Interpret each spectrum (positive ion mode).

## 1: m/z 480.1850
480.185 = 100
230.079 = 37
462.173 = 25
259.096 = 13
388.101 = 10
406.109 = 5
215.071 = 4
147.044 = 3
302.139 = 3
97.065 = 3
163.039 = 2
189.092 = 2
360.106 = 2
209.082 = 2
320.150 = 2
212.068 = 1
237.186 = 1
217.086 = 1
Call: Low-mass fragments fit 97.065 C6H9O+. It comes off at 4.5 min.

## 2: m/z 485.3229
485.322 = 100 C25H45N2O7+ precursor
349.197 = 52 C15H29N2O7+
127.123 = 31 C7H15N2+
81.071 = 24 C6H9+
84.081 = 21 C5H10N+
347.181 = 17 C15H27N2O7+
331.186 = 16 C15H27N2O6+
187.144 = 11 C9H19N2O2+
147.044 = 6 C9H7O2+
332.170 = 5 C15H26NO7+
439.164 = 5
137.132 = 5 C10H17+
95.086 = 4 C7H11+
330.154 = 4 C15H24NO7+
69.071 = 4 C5H9+
304.139 = 2 C13H22NO7+
468.295 = 2
244.118 = 2
Call: Best ion formula, uncertain: C25H45N2O7+. It comes off at 4.5 min.

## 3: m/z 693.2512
325.139 = 100 C15H21N2O6+
207.065 = 61 C11H11O4+
307.129 = 44 C15H19N2O5+
191.082 = 32 C10H11N2O2+
175.039 = 9 C10H7O3+
81.034 = 4 C5H5O+
Call: Best ion formula, uncertain: C32H41N2O15+. It comes off at 4.5 min.

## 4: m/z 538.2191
331.129 = 100 C17H19N2O5+
313.118 = 89 C17H17N2O4+
245.092 = 20 C13H13N2O3+
147.044 = 10 C9H7O2+
208.097 = 7 C11H14NO3+
269.092 = 6 C15H13N2O3+
217.097 = 5 C12H13N2O2+
144.081 = 5 C10H10N+
190.086 = 5 C11H12NO2+
285.123 = 3
267.113 = 3
Call: Ion C28H32N3O8+, likely [M+H]+ of C28H31N3O8; structure open. This scan alone may not settle the call. It comes off at 4.6 min.

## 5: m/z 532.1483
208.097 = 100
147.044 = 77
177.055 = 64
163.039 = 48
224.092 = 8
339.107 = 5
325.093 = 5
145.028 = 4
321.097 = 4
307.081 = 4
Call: Formula candidates: C22H30NO12S+ 0.34. It comes off at 4.6 min.

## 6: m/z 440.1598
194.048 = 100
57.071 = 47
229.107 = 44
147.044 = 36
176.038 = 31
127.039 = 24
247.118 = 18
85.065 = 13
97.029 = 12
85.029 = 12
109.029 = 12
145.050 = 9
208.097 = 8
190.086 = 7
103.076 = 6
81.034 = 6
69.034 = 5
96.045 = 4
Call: Low-mass fragments fit 145.050 C6H9O4+, 127.039 C6H7O3+, 109.029 C6H5O2+, 103.076 C5H11O2+, 97.029 C5H5O2+, 85.065 C5H9O+, 85.029 C4H5O2+, 81.034 C5H5O+. It comes off at 4.7 min.

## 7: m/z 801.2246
207.065 = 100 C11H11O4+
175.039 = 21 C10H7O3+
457.113 = 18 C23H21O10+
313.071 = 15 C17H13O6+
415.103 = 12 C21H19O9+
337.071 = 10 C19H13O6+
249.076 = 9 C13H13O5+
433.113 = 9 C21H21O10+
681.181 = 7 C34H33O15+
421.092 = 6 C23H17O8+
217.050 = 6 C12H9O4+
379.082 = 6 C21H15O7+
439.103 = 6 C23H19O9+
355.081 = 5 C19H15O7+
325.071 = 5 C18H13O6+
397.092 = 4 C21H17O8+
475.124 = 4 C23H23O11+
369.119 = 4 C17H21O9+
Call: Tentatively COc1cc(C=CC(=O)OC2C(c3c(O)c(C4OC(CO)C(O)C(O)C4O)c4oc(-c5ccc(O)cc5)cc(=O)c4c3O)OC(CO)C(O)C2O)cc(OC)c1O or a related isomer (C38H40O19, [M+H]+). Likely class: Flavonoids. It comes off at 4.7 min.
Possible structures for C38H40O19 [M+H]+ (probability): COc1cc(C=CC(=O)OC2C(c3c(O)c(C4OC(CO)C(O)C(O)C4O)c(O)c4c(=O)cc(-c5ccc(O)cc5)oc34)OC(CO)C(O)C2O)cc(OC)c1O, p=0.29; COc1cc(C=CC(=O)OC2C(c3c(O)c(C4OC(CO)C(O)C(O)C4O)c4oc(-c5ccc(O)cc5)cc(=O)c4c3O)OC(CO)C(O)C2O)cc(OC)c1O, p=0.16; none of these, p=0.55

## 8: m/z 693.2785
319.129 = 100 C16H19N2O5+
301.118 = 54 C16H17N2O4+
204.066 = 17 C11H10NO3+
337.140 = 15 C16H21N2O6+
325.119 = 5 C18H17N2O4+
259.108 = 5 C14H15N2O3+
675.268 = 4 C35H39N4O10+
Call: Ion C35H41N4O11+, likely [M+H]+ of C35H40N4O11; structure open. Likely class: Tetrapyrroles and derivatives. It comes off at 4.8 min.
Possible structures for C35H40N4O11 [M+H]+ (probability): COC(=O)C1C(=O)c2c([nH]c(Cc3[nH]c(C=O)c(C)c3CCO)c2C)C1c1[nH]c(C=C2NC(=O)C(C(O)CO)=C2CO)c(C)c1CCC(=O)O (in silico), p=0.11; none of these, p=0.89

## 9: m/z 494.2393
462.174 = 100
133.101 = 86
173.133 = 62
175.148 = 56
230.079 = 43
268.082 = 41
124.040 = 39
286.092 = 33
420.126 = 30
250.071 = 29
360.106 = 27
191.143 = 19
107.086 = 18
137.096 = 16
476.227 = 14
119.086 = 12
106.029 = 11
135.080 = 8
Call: Low-mass fragments fit 173.133 C13H17+, 137.096 C9H13O+, 133.101 C10H13+, 124.040 C6H6NO2+, 119.086 C9H11+, 107.086 C8H11+. It comes off at 4.8 min.

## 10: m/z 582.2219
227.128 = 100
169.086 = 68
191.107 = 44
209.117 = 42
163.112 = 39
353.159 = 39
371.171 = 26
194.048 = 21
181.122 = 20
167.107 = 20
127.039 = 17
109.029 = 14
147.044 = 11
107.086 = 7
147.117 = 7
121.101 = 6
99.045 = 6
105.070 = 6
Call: Formula candidates: C24H40NO13S+ 0.14. Low-mass fragments fit 163.112 C11H15O+, 147.117 C11H15+, 127.039 C6H7O3+, 121.101 C9H13+, 109.029 C6H5O2+, 107.086 C8H11+, 105.070 C8H9+, 99.045 C5H7O2+. It comes off at 4.8 min.

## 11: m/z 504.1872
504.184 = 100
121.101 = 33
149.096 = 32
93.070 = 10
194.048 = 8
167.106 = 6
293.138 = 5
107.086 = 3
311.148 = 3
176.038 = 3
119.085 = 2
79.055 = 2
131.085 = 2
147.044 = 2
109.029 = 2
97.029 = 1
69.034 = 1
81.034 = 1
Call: Low-mass fragments fit 149.096 C10H13O+, 131.085 C10H11+, 121.101 C9H13+, 119.085 C9H11+, 107.086 C8H11+, 93.070 C7H9+, 79.055 C6H7+. It comes off at 4.8 min.

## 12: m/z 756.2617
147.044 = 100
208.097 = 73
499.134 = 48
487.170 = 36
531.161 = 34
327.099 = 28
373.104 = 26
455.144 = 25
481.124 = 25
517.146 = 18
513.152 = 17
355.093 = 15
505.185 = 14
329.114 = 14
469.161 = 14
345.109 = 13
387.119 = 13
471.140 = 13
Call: Formula candidates: C36H42N3O15+ 0.11. It comes off at 4.9 min.

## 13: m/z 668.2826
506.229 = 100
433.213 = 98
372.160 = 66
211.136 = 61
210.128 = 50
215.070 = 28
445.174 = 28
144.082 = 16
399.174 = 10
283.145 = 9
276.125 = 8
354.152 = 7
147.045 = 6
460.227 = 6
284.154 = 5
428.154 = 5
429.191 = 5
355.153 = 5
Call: Mass differences fit C6H10O5 to 506.229. Low-mass fragments fit 144.082 C10H10N+. It comes off at 4.9 min.

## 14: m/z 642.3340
85.029 = 100 C4H5O2+
81.070 = 93 C6H9+
129.055 = 88 C6H9O3+
137.133 = 57 C10H17+
147.065 = 56 C6H11O4+
71.050 = 35 C4H7O+
145.050 = 25 C6H9O4+
309.118 = 15 C12H21O9+
111.044 = 15 C6H7O2+
127.039 = 13 C6H7O3+
273.097 = 11 C12H17O7+
95.086 = 10 C7H11+
97.029 = 10 C5H5O2+
83.050 = 9 C5H7O+
75.045 = 8 C3H7O2+
255.085 = 8
163.060 = 7 C6H11O5+
642.326 = 7 C28H52NO15+ precursor
Call: Ion C28H52NO15+, likely [M+NH4]+ of C28H48O15; structure open. It comes off at 4.9 min.

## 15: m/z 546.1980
147.044 = 100 C9H7O2+
177.055 = 93 C10H9O3+
208.097 = 74 C11H14NO3+
321.097 = 8 C16H17O7+
339.107 = 7 C16H19O8+
145.028 = 5 C9H5O2+
Call: Ion C27H32NO11+, likely [M+H]+ of C27H31NO11; structure open. Likely class: Cinnamic acids and derivatives. It comes off at 5.0 min.

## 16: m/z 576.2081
147.044 = 100 C9H7O2+
207.065 = 96 C11H11O4+
208.097 = 70 C11H14NO3+
177.055 = 14 C10H9O3+
175.039 = 14 C10H7O3+
238.107 = 5 C12H16NO4+
369.118 = 5 C17H21O9+
351.108 = 5 C17H19O8+
329.139 = 4
Call: Ion C28H34NO12+, likely [M+H]+ of C28H33NO12; structure open. Likely class: Cinnamic acids and derivatives. It comes off at 5.0 min.

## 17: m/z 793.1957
793.195 = 100 C37H38NaO18+ precursor
569.127 = 32 C26H26NaO13+
775.183 = 20 C37H36NaO17+
673.151 = 18 C33H30NaO14+
455.096 = 16
207.065 = 15 C11H11O4+
551.115 = 15 C26H24NaO12+
479.095 = 14 C23H20NaO10+
587.134 = 14 C35H23O9+
703.164 = 11
449.083 = 9 C22H18NaO9+
757.168 = 8
533.109 = 8 C28H21O11+
497.107 = 6
175.039 = 5 C10H7O3+
685.159 = 5
672.153 = 5
509.108 = 4
Call: Ion C37H38NaO18+, likely [M+Na]+ of C37H38O18; structure open. It comes off at 5.0 min.
Possible structures for C37H38O18 [M+Na]+ (probability): COc1cc(C=CC(=O)OC2C(c3c(O)c(C4OC(CO)C(O)C(O)C4O)c(O)c4c(=O)cc(-c5ccc(O)cc5)oc34)OCC(O)C2O)cc(OC)c1O, p=0.10; none of these, p=0.90

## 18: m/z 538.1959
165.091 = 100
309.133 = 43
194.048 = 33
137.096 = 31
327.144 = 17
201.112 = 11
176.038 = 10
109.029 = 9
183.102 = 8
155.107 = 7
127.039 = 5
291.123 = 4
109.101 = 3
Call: Formula candidates: C22H36NO12S+ 0.39. Low-mass fragments fit 155.107 C9H15O2+, 137.096 C9H13O+, 109.029 C6H5O2+. It comes off at 5.0 min.

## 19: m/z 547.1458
391.081 = 100
481.113 = 93 C25H21O10+
493.113 = 81 C26H21O10+
409.092 = 78 C22H17O8+
511.123 = 69 C26H23O11+
379.082 = 50 C21H15O7+
147.044 = 39 C9H7O2+
475.102 = 30 C26H19O9+
463.102 = 29 C25H19O9+
427.104 = 27 C22H19O9+
307.061 = 26 C18H11O5+
349.070 = 23
361.073 = 22
295.058 = 21
529.137 = 21
407.077 = 19
421.094 = 18 C23H17O8+
439.104 = 18 C23H19O9+
Call: Ion C26H27O13+, likely [M+H]+ of C26H26O13; structure open. Likely class: Flavonoids. It comes off at 5.1 min.
Possible structures for C26H28O14 [M+H-H2O]+ (probability): Schaftoside, O=c1cc(-c2ccc(O)cc2)oc2c(C3OCC(O)C(O)C3O)c(O)c(C3OC(CO)C(O)C(O)C3O)c(O)c12, p=0.09; Isoschaftoside, O=c1cc(-c2ccc(O)cc2)oc2c(C3OC(CO)C(O)C(O)C3O)c(O)c(C3OCC(O)C(O)C3O)c(O)c12, p=0.04; none of these, p=0.87

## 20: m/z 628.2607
269.175 = 100 C15H25O4+
147.044 = 55 C9H7O2+
208.097 = 41 C11H14NO3+
190.086 = 10 C11H12NO2+
355.154 = 7 C21H23O5+
366.118 = 5 C17H20NO8+
195.138 = 3
Call: Best ion formula, uncertain: C29H42NO14+. It comes off at 5.1 min.

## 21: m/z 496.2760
81.070 = 100 C6H9+
137.133 = 51 C10H17+
145.050 = 50 C6H9O4+
85.029 = 45 C4H5O2+
163.060 = 23 C6H11O5+
127.039 = 20 C6H7O3+
95.086 = 13 C7H11+
259.096 = 13 C15H15O4+
97.029 = 9 C5H5O2+
325.114 = 4
109.029 = 3
Call: Tentatively Jasminoside N, CC(C)=CCCC(C)=CCOC1OC(COC2OC(CO)C(O)C(O)C2O)C(O)C(O)C1O or a related isomer (C22H38O11, [M+NH4]+). Likely class: Prenol lipids. It comes off at 5.1 min.
Possible structures for C22H38O11 [M+NH4]+ (probability): Jasminoside N, CC(C)=CCCC(C)=CCOC1OC(COC2OC(CO)C(O)C(O)C2O)C(O)C(O)C1O, p=0.12; C=CC(C)(CCC=C(C)C)OC1OC(CO)C(OC2OC(CO)C(O)C(O)C2O)C(O)C1O, p=0.09; CC(C)=CCCC(C)=CCOC1OC(CO)C(OC2OC(CO)C(O)C(O)C2O)C(O)C1O, p=0.06; C=CC(C)(CCC=C(C)C)OC1OC(COC2OC(CO)C(O)C(O)C2O)C(O)C(O)C1O (in silico), p=0.03; none of these, p=0.70

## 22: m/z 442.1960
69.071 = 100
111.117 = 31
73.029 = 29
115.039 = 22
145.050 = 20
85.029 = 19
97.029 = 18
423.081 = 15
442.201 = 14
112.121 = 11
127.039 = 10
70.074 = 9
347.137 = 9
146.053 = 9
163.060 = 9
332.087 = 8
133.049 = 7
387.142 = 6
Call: Low-mass fragments fit 145.050 C6H9O4+, 127.039 C6H7O3+, 115.039 C5H7O3+, 111.117 C8H15+, 97.029 C5H5O2+, 85.029 C4H5O2+, 73.029 C3H5O2+, 69.071 C5H9+. It comes off at 5.2 min.

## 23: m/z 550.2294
147.044 = 100 C9H7O2+
208.097 = 49 C11H14NO3+
404.191 = 35 C18H30NO9+
165.091 = 12 C10H13O2+
190.087 = 11 C11H12NO2+
386.182 = 10 C18H28NO8+
186.076 = 7 C8H12NO4+
137.096 = 6 C9H13O+
Call: Ion C27H36NO11+, likely [M+H]+ of C27H35NO11; structure open. It comes off at 5.2 min.

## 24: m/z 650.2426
650.241 = 100 C29H41NNaO14+ precursor
456.199 = 45 C23H31NNaO7+
632.235 = 21
614.222 = 17
230.079 = 15 C11H13NNaO3+
388.103 = 8 C19H18NO8+
319.745 = 7
443.153 = 7 C18H28NaO11+
395.925 = 6
82.869 = 6
Call: Best ion formula, uncertain: C29H41NNaO14+. This ion alone may not settle the call. It comes off at 5.2 min.

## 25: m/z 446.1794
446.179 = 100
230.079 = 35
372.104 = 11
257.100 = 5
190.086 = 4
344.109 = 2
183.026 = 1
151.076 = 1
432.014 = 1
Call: No annotation. It comes off at 5.3 min.

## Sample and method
Sample origin: Pachystachys lutea
Mass spectrometer: Orbitrap Fusion
Setting: botanical garden, adult live plants
Material: leaf
Title: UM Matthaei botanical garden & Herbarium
